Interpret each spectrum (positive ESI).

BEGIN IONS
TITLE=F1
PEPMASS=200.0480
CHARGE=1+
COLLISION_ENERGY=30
118.065 2
119.074 1
141.011 1
154.042 100 C8H9ClN+
155.046 6
200.048 2 C9H11ClNO2+ precursor
END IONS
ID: Likely Fenclonine, NC(Cc1ccc(Cl)cc1)C(=O)O (C9H10ClNO2, [M+H]+). Likely class: Carboxylic acids and derivatives. Eluted at 135 s.
Ranked candidates for C9H10ClNO2 [M+H]+: Fenclonine, NC(Cc1ccc(Cl)cc1)C(=O)O, p=0.87 | other, p=0.13

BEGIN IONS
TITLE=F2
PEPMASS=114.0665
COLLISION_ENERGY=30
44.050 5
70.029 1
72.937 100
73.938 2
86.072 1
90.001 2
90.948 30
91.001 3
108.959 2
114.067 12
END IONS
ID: Ion formula probably C4H8N3O+. Much of the strong signal is not assigned to this ion. The spectrum may be mixed. Eluted at 134 s.

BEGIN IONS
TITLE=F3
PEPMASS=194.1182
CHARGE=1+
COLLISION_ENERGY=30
45.034 4 C2H5O+
58.065 23 C3H8N+
89.060 4
114.108 3
135.045 65 C8H7O2+
136.048 6
150.956 5
187.830 4
194.118 100 C11H16NO2+ precursor
END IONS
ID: Ion formula probably C11H16NO2+. Eluted at 136 s.
Ranked candidates for C11H16NO2 [M]+: (3-carboxyphenyl)methyl-trimethylazanium, C[N+](C)(C)Cc1cccc(C(=O)O)c1, p=0.47 | (4-carboxyphenyl)methyl-trimethylazanium, C[N+](C)(C)Cc1ccc(C(=O)O)cc1, p=0.05 | other, p=0.48

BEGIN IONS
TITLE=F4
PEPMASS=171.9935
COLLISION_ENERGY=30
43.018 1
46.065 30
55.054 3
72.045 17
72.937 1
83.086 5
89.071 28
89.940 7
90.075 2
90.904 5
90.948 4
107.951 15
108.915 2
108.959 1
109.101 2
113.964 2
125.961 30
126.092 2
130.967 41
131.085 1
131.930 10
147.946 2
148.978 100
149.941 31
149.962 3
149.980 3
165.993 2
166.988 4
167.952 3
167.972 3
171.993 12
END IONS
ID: Reads as inorganic or metal-containing ion. Eluted at 134 s.

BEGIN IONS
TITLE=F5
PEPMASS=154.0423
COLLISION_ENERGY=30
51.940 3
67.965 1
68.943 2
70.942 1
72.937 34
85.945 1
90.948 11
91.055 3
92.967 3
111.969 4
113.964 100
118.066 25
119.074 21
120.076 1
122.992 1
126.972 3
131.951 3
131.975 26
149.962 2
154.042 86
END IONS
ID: Composition C8H9ClN+; not identified further. A better scan would help confirm this. Much of the strong signal is not assigned to this ion. Eluted at 136 s.

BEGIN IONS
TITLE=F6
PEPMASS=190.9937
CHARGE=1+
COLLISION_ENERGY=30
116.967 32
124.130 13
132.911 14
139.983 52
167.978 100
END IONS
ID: Reads as inorganic or metal-containing ion. Eluted at 135 s.

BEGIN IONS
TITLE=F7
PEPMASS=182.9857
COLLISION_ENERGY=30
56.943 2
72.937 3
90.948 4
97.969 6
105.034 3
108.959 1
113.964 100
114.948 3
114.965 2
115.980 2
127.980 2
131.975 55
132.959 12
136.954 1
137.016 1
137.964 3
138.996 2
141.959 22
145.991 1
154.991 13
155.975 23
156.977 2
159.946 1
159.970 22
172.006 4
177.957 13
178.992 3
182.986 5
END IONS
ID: Reads as inorganic or metal-containing ion. Eluted at 136 s.

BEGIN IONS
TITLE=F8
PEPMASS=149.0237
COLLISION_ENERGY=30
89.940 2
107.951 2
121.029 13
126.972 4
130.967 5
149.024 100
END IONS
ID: Composition C8H5O3+; not identified further. The spectrum may be mixed. Eluted at 135 s.

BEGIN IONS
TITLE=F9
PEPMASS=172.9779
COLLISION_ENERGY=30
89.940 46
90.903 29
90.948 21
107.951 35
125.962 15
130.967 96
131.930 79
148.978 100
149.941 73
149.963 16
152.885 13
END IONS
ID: Reads as inorganic or metal-containing ion. The spectrum may be mixed. Eluted at 135 s.

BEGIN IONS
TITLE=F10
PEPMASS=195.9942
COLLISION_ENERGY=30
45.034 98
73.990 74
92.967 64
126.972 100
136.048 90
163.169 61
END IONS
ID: Reads as inorganic or metal-containing ion. A better scan would help confirm this. Eluted at 135 s.

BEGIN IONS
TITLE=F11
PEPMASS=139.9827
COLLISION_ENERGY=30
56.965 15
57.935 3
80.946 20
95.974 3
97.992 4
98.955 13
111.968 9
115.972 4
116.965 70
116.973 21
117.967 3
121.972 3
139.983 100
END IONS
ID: Reads as inorganic or metal-containing ion. Eluted at 135 s.

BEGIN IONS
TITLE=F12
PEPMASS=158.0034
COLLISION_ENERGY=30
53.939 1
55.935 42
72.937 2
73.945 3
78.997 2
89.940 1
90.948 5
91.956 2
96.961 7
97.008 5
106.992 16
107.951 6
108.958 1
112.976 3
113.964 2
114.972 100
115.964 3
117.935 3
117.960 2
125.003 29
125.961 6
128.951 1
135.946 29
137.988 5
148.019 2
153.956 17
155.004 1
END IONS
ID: Reads as inorganic or metal-containing ion. Eluted at 135 s.

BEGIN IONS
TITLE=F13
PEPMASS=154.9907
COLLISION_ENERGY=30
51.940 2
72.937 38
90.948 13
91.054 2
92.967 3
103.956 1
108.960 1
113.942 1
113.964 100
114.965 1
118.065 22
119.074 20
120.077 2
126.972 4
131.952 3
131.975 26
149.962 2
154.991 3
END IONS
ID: Reads as inorganic or metal-containing ion. Eluted at 135 s.

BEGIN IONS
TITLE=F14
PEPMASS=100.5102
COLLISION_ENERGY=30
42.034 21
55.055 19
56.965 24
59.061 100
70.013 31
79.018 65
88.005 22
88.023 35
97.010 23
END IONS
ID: Formula: undetermined. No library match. Eluted at 135 s.

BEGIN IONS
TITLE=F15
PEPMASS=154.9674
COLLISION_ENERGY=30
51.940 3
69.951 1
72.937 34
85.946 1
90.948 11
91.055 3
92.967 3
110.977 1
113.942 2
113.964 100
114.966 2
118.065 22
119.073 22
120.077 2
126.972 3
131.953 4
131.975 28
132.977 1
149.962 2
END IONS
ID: Reads as inorganic or metal-containing ion. The spectrum may be mixed. Eluted at 134 s.

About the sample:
Instrument: Thermo Orbitrap Exploris 120
Strain: isolate BR2
Group: thermophile
Material: sterilized milk culture
Method: positive ion mode
Treatment: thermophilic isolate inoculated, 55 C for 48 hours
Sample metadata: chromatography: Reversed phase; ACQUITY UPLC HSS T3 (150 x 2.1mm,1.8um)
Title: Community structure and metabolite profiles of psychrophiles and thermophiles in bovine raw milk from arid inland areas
